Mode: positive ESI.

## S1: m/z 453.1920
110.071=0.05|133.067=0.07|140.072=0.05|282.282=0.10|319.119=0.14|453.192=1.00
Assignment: Composition C24H30NaO7+; not identified further. Another ion of the same compound would help confirm this. It comes off at 5.8 min.

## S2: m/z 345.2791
80.949=0.04|113.066=0.06|140.072=0.04 C7H10NO2+|226.219=1.00 C14H28NO+|227.222=0.15|264.272=0.05
Assignment: Tentatively CCCCCCCCCCCC(=O)NCCN(CCO)CC(=O)O or a related isomer (C18H36N2O4, [M+H]+). Class: Carboxylic acids and derivatives. (p = 0.70). It comes off at 5.3 min.
Possible structures for C18H36N2O4 [M+H]+ (probability): CCCCCCCCCCCC(=O)NCCN(CCO)CC(=O)O (0.70); other (0.30)

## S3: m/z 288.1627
135.046=1.00 C8H7O2+ methylenedioxybenzyl or methoxybenzoyl|136.049=0.06|138.093=0.32 C8H12NO+ (piece *C=CC(=O)N1CCCCC1)|139.097=0.03|153.118=0.05|161.060=0.03|288.162=0.30 C17H22NO3+ (precursor)
Assignment: [M+H]+ of C17H21NO3, probably Piperanine, O=C(C=CCCc1ccc2c(c1)OCO2)N1CCCCC1. Class: Benzodioxoles. (p = 0.84). It comes off at 5.6 min.
Possible structures for C17H21NO3 [M+H]+ (probability): Piperanine, O=C(C=CCCc1ccc2c(c1)OCO2)N1CCCCC1 (0.84); other (0.16)

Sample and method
Organism: Homo sapiens
Acquired on: maXis
Time: time point 8
Extract: methanol
Material: saliva
Project: SEED - Saliva Metabolomics
Tags: SEED, Saliva
